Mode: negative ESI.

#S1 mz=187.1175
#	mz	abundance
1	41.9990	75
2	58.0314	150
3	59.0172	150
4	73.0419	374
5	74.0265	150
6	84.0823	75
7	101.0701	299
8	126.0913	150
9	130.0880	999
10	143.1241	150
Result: Tentative formulas, best first: C7H15N4O2-, score 0.18. Retention 4.5 min.

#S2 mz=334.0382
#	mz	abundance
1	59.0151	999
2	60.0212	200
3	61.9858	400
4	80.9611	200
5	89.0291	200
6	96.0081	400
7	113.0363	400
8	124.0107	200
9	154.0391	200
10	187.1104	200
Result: Small ions: 59.0151 C2H3O2-. Retention 4.5 min.

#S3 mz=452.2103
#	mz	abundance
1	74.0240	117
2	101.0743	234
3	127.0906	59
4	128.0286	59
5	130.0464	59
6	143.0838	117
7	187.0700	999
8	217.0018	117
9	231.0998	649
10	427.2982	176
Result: Small ions: 101.0743 C4H9N2O-, 74.0240 C2H4NO2-. Retention 4.5 min.

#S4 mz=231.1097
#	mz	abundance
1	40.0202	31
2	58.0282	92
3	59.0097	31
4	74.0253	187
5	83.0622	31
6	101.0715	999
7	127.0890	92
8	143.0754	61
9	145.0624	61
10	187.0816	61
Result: Small ions: 101.0715 C4H9N2O-, 74.0253 C2H4NO2-. Tentative formulas, best first: C8H15N4O4-, score 0.28. Retention 4.5 min.

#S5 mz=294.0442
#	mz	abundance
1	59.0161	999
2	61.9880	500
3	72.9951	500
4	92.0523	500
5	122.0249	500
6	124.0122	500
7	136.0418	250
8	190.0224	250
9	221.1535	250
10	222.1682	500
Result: Small ions: 72.9951 C2HO3-. Retention 4.5 min.

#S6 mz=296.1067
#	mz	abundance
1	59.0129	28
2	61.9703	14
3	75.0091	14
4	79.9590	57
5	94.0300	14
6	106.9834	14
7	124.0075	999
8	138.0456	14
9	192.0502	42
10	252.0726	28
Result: Tentative formulas, best first: C13H18N3O3S-, score 0.63. Top candidate: [M-H]- of C13H19N3O3S. Under C13H18N3O3S-: fragments: 192.0502 C10H10NOS-, 124.0075 C2H6NO3S-. Retention 4.5 min.

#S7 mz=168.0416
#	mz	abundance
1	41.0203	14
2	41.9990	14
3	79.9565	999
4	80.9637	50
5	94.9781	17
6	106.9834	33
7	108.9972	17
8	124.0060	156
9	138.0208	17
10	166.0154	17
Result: Probably not a sample metabolite as such: calcium adduct ion, CaC3H11N3ONa-. Retention 4.5 min.

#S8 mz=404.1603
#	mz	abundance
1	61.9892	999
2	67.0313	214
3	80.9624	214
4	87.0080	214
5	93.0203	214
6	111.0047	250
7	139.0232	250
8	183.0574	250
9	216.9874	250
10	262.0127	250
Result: Small ions: 87.0080 C3H3O3-, 67.0313 C3H3N2-. Retention 4.4 min.

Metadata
Source: Haliotis discus hannai
MS platform: ABI Sciex 5600 TripleTOF
This injection: material: hepatopancreas; method: negative ion mode, HILIC; acclimation: 30 °C for 62 days; treatment: 31 °C acute heat for 3 hours; heat exposure: group H exposure to 31°C for 3hours; chromatography: HILIC; Acquity UPLC BEH Amide (100 x 2.1mm, 1.7µm)
Study: Metabolomics Adaptation of Juvenile Pacific Abalone Haliotis discus hannai to Heat Stress
Repository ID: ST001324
